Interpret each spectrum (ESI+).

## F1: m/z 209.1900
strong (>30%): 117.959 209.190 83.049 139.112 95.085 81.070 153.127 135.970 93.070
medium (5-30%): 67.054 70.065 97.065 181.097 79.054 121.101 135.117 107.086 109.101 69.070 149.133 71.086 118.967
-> Precursor loses C4H8 to 153.127. Low-mass fragments fit 153.127 C10H17O+, 149.133 C11H17+, 139.112 C9H15O+, 135.117 C10H15+, 121.101 C9H13+, 109.101 C8H13+, 107.086 C8H11+, 97.065 C6H9O+, 95.085 C7H11+, 93.070 C7H9+, 83.049 C5H7O+, 81.070 C6H9+, 79.054 C6H7+, 71.086 C5H11+, 69.070 C5H9+, 67.054 C5H7+. RT = 7.6 min

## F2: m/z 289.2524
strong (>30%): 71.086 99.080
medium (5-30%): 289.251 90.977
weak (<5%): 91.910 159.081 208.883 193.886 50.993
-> Likely formula C20H32O ([M+H]+, ion C20H33O+). RT = 7.6 min.
Peak formulas, by exact mass: m/z 289.251 precursor | m/z 99.080 C6H11O+ | m/z 71.086 C5H11+

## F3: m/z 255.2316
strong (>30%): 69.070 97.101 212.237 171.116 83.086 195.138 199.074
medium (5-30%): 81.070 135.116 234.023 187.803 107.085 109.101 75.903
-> Likely formula C16H30O2 ([M+H]+, ion C16H31O2+). RT = 7.7 min.
Peak formulas, by exact mass: m/z 109.101 C8H13+ | m/z 107.085 C8H11+ | m/z 97.101 C7H13+ | m/z 83.086 C6H11+ | m/z 81.070 C6H9+ | m/z 69.070 C5H9+

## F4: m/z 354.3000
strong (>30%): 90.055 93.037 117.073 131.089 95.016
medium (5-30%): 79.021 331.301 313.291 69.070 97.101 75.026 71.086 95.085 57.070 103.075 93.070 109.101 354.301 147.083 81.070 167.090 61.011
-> Likely formula C21H39NO3 ([M+H]+, ion C21H40NO3+). Much of the strong signal is not assigned to this ion. RT = 7.7 min

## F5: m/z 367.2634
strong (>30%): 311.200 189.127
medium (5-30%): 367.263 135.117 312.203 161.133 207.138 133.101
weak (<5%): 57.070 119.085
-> Best ion formula, uncertain: C25H35O2+. RT = 7.8 min.
Peak formulas, by exact mass: m/z 367.263 precursor | m/z 311.200 C21H27O2+ (loss of C4H8) | m/z 207.138 C13H19O2+ | m/z 189.127 C13H17O+ | m/z 161.133 C12H17+ | m/z 135.117 C10H15+ | m/z 133.101 C10H13+ | m/z 57.070 C4H9+

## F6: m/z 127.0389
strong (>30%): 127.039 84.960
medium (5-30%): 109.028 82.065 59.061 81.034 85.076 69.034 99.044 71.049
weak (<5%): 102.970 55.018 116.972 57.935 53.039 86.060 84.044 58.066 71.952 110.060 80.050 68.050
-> Composition C6H7O3+; not identified further. RT = 7.8 min

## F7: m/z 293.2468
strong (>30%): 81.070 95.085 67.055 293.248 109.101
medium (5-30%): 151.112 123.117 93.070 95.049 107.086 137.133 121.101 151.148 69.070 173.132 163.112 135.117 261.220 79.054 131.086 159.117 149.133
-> A weak lead: FA 18:3 methyl ester, C19H32O2, [M+H]+. RT = 7.9 min.
Peak formulas, by exact mass: m/z 293.248 precursor | m/z 261.220 C18H29O+ (loss of CH4O) | m/z 163.112 C11H15O+ | m/z 159.117 C12H15+ | m/z 151.148 C11H19+ | m/z 151.112 C10H15O+ | m/z 149.133 C11H17+ | m/z 137.133 C10H17+ | m/z 135.117 C10H15+ | m/z 131.086 C10H11+ | m/z 123.117 C9H15+ | m/z 121.101 C9H13+ | m/z 109.101 C8H13+ | m/z 107.086 C8H11+ | m/z 95.085 C7H11+ | m/z 95.049 C6H7O+ | m/z 93.070 C7H9+ | m/z 81.070 C6H9+ | m/z 79.054 C6H7+ | m/z 69.070 C5H9+ | m/z 67.055 C5H7+

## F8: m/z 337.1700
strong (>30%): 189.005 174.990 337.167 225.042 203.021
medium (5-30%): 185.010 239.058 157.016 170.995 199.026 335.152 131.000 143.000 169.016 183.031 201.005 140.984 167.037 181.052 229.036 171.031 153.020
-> Likely nickel adduct ion: NiC15H35O2S+. RT = 7.9 min

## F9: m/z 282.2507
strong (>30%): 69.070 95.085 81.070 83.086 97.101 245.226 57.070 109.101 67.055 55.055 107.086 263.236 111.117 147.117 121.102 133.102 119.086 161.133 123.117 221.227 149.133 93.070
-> Low-mass fragments fit 81.070 C6H9+, 69.070 C5H9+, 67.055 C5H7+, 57.070 C4H9+, 55.055 C4H7+. RT = 7.9 min

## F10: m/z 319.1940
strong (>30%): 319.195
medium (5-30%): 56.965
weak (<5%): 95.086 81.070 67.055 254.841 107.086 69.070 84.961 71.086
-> Likely calcium adduct ion: CaC18H31O2+. This scan alone may not settle the call. RT = 7.9 min

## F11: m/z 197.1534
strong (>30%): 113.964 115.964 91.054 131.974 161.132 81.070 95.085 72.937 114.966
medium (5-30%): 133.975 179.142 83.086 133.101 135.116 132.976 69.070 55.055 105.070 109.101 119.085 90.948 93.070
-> Composition C12H21O2+; not identified further. This scan alone may not settle the call. Much of the strong signal is not assigned to this ion. RT = 7.9 min

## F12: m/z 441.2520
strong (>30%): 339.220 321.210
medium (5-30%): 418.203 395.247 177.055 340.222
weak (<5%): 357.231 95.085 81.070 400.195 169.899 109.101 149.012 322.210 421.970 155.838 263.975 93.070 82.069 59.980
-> Precursor loses CH2O2 to 395.247. Tentative formulas, best first: C21H37N4O4S+ (64% of fragment height). RT = 7.9 min

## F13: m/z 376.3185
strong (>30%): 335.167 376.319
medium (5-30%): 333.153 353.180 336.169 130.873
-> Composition C22H43NNaO2+; not identified further. Another ion of the same compound would help confirm this. Much of the strong signal is not assigned to this ion. RT = 8.0 min

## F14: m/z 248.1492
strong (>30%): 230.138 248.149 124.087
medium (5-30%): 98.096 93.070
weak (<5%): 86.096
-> Best ion formula, uncertain: C11H22NO5+. The call may need more than this one scan. RT = 8.0 min.
Candidates for C11H21NO5 [M+H]+, with the chance of each: OCC1OC(O)(CN2CCCCC2)C(O)C1O (15%) | 2-(piperidin-1-ylmethyl)oxane-2,3,4,5-tetrol, OC1COC(O)(CN2CCCCC2)C(O)C1O (7%) | OCC1(O)OC(CN2CCCCC2)C(O)C1O (3%) | not listed (75%)
Peak formulas, by exact mass: m/z 248.149 precursor | m/z 230.138 C11H20NO4+ (loss of H2O) | m/z 98.096 C6H12N+ | m/z 93.070 C7H9+ | m/z 86.096 C5H12N+

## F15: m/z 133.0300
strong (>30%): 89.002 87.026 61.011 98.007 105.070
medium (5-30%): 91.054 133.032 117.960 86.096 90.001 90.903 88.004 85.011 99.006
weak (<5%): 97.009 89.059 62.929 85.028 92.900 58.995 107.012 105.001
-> Not annotated. RT = 8.0 min

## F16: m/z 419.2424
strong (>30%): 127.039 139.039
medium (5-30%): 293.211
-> Best ion formula, uncertain: C24H35O6+. RT = 8.1 min.
Peak formulas, by exact mass: m/z 293.211 C18H29O3+ | m/z 139.039 C7H7O3+ | m/z 127.039 C6H7O3+

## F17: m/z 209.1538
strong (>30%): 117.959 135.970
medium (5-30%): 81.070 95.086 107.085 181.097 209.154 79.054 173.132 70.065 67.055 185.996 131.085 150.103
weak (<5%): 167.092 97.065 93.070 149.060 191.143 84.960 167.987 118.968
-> Best ion formula, uncertain: C13H21O2+. Much of the strong signal is not assigned to this ion. RT = 8.2 min

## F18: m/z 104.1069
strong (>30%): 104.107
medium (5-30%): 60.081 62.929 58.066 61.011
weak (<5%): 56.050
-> [M]+ of C5H14NO; a weak lead is Choline, C[N+](C)(C)CCO or something close to it. Likely class: Organonitrogen compounds. RT = 8.2 min.
Candidates for C5H14NO [M]+, with the chance of each: Choline, C[N+](C)(C)CCO (44%) | not listed (56%)
Peak formulas, by exact mass: m/z 104.107 precursor | m/z 60.081 C3H10N+ (loss of C2H4O) | m/z 58.066 C3H8N+ (loss of C2H6O) | m/z 56.050 C3H6N+ (loss of C2H8O)

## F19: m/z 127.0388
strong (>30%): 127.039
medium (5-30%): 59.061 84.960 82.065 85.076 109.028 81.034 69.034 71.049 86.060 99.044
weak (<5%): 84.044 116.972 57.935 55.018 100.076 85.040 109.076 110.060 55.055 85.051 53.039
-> Composition C6H7O3+; not identified further. RT = 8.3 min

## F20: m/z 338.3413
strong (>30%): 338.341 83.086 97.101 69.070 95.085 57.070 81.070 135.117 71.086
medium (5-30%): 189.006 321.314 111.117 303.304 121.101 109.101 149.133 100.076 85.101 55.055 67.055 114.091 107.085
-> Likely formula C22H43NO ([M+H]+, ion C22H44NO+). RT = 8.4 min.
Peak formulas, by exact mass: m/z 338.341 precursor | m/z 303.304 C22H39+ (loss of H2O + NH3) | m/z 149.133 C11H17+ | m/z 135.117 C10H15+ | m/z 121.101 C9H13+ | m/z 114.091 C6H12NO+ | m/z 111.117 C8H15+ | m/z 109.101 C8H13+ | m/z 107.085 C8H11+ | m/z 100.076 C5H10NO+ | m/z 97.101 C7H13+ | m/z 95.085 C7H11+ | m/z 85.101 C6H13+ | m/z 83.086 C6H11+ | m/z 81.070 C6H9+ | m/z 71.086 C5H11+ | m/z 69.070 C5H9+ | m/z 67.055 C5H7+ | m/z 57.070 C4H9+ | m/z 55.055 C4H7+

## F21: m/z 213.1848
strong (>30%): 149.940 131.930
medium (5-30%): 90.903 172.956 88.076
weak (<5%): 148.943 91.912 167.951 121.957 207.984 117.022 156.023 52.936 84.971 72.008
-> Reads as inorganic or metal-containing ion. RT = 8.4 min

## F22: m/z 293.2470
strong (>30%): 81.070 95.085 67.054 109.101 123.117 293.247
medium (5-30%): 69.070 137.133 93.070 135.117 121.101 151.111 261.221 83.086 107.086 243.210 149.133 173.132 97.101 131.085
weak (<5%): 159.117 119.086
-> A weak lead: FA 18:3 methyl ester, C19H32O2, [M+H]+. RT = 8.5 min.
Peak formulas, by exact mass: m/z 293.247 precursor | m/z 261.221 C18H29O+ (loss of CH4O) | m/z 243.210 C18H27+ (loss of CH6O2) | m/z 159.117 C12H15+ | m/z 151.111 C10H15O+ | m/z 149.133 C11H17+ | m/z 137.133 C10H17+ | m/z 135.117 C10H15+ | m/z 131.085 C10H11+ | m/z 123.117 C9H15+ | m/z 121.101 C9H13+ | m/z 119.086 C9H11+ | m/z 109.101 C8H13+ | m/z 107.086 C8H11+ | m/z 97.101 C7H13+ | m/z 95.085 C7H11+ | m/z 93.070 C7H9+ | m/z 83.086 C6H11+ | m/z 81.070 C6H9+ | m/z 69.070 C5H9+ | m/z 67.054 C5H7+

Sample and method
Source given for the study: C57BL/6N
Acquired on: Q Exactive
Study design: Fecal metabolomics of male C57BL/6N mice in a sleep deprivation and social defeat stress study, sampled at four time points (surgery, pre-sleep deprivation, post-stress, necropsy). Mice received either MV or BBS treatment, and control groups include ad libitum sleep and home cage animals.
Run details: material: control food; latitude and longitude as deposited: 42.06 N, 87.67 W; extract: methanol-water (1:1); time: surgery; method: C18 reverse phase, positive mode, Q Exactive
Title: ONR Primary - Stool
MassIVE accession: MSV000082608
